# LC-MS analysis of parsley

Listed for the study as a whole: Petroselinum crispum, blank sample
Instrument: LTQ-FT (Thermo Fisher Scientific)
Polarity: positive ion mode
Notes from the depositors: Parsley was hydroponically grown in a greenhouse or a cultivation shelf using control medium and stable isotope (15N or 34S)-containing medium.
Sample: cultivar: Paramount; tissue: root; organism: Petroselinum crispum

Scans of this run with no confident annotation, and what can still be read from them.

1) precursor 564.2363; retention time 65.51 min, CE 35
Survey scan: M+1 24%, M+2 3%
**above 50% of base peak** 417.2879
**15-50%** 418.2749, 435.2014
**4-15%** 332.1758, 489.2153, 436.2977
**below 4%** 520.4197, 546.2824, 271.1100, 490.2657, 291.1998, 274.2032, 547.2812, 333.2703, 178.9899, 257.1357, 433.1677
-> No annotation.

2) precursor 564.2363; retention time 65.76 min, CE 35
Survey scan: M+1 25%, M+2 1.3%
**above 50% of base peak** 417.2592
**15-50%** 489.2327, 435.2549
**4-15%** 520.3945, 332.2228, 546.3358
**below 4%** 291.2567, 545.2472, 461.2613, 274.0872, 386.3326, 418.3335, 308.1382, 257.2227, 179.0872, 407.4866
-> Tentative formulas, best first: C21H39N3NaO13+ (69% of fragment height).

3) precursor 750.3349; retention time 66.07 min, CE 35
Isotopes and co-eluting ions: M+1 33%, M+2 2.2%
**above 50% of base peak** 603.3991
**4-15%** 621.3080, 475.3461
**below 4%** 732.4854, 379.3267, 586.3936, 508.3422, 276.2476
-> Unknown.

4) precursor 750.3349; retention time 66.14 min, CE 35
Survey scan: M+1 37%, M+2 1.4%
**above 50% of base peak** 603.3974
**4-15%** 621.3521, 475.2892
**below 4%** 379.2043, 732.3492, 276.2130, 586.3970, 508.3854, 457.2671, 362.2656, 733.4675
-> Tentative formulas, best first: C32H59NNaO13P2+ (90% of fragment height).

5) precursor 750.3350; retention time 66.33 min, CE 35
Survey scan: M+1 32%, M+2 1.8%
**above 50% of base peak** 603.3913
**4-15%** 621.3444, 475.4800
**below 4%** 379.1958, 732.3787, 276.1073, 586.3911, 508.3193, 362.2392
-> Not annotated.

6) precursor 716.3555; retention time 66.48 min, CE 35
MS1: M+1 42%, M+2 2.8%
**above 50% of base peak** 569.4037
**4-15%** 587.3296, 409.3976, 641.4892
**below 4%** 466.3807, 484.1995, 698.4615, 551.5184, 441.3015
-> Tentative formulas, best first: C31H60NO13P2+ (80% of fragment height).

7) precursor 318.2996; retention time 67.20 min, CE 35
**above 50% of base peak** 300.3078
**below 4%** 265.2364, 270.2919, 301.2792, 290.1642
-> Tentative composition C18H40NO3+. Some main peaks are unassigned, so the spectrum may be mixed.

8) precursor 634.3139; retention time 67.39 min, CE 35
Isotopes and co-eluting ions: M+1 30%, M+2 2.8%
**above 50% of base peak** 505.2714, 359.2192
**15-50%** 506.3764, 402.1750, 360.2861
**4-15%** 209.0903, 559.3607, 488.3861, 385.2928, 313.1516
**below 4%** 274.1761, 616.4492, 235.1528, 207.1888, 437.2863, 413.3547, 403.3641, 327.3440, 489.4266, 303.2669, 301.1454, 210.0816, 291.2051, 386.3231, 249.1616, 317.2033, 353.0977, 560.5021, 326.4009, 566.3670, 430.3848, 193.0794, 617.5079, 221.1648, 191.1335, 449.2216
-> Neutral losses: C5H7NO3 to 505.2714.

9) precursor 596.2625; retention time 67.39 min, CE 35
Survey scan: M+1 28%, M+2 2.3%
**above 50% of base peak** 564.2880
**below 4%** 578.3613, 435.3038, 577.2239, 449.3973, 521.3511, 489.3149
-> Not annotated.

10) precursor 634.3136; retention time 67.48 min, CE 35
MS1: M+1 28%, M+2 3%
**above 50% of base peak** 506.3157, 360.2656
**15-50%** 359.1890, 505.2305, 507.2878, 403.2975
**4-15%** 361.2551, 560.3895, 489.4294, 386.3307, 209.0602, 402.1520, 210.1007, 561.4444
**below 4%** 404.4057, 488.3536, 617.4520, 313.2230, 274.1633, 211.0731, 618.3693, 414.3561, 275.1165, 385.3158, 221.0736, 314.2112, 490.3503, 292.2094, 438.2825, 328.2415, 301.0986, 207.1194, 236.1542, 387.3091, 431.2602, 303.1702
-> No annotation.

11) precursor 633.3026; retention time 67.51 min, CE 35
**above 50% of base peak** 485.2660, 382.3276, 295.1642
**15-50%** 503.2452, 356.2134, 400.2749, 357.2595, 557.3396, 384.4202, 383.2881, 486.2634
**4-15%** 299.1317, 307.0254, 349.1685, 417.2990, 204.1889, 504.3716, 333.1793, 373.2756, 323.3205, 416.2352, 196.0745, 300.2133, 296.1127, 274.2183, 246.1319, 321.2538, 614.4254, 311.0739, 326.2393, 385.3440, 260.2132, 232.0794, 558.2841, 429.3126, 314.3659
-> Tentative formulas, best first: C27H50N2NaO11S+ (86% of fragment height).

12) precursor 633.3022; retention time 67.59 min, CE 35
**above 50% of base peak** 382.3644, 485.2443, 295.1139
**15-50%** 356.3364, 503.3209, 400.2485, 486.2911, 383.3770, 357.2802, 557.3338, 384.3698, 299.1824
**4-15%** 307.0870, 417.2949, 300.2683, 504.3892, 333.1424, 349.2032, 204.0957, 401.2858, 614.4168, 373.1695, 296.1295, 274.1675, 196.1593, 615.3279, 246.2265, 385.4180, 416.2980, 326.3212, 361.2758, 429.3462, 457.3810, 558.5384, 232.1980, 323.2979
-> Tentative formulas, best first: C27H50N2NaO11S+ (82% of fragment height).

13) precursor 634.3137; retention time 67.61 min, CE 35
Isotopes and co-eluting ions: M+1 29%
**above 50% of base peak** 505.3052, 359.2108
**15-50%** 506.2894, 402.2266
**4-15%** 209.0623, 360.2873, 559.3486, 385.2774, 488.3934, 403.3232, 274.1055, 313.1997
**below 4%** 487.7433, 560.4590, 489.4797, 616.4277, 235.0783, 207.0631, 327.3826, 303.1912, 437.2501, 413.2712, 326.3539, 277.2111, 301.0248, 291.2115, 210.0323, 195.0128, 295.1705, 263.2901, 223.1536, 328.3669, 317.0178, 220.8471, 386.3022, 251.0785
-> Tentative formulas, best first: C32H48N3O8S+ (77% of fragment height).

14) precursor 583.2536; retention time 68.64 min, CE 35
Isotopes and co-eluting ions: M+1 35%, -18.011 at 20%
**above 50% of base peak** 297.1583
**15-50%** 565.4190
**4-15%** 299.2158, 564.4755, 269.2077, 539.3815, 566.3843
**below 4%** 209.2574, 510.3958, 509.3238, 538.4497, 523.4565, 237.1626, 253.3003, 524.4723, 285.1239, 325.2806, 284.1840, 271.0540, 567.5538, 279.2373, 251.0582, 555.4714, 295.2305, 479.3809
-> Unknown.

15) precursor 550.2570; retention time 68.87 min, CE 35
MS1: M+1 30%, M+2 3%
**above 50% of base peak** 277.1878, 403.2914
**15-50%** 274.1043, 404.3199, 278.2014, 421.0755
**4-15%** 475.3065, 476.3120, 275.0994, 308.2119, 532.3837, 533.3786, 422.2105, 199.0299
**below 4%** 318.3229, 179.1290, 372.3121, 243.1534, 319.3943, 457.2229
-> Tentative formulas, best first: C23H46NNaO8PS+ (68% of fragment height).

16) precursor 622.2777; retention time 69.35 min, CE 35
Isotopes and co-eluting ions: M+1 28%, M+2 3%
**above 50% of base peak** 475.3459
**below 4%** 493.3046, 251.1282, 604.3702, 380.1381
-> Tentative formulas, best first: C33H45KNO8+ (92% of fragment height).
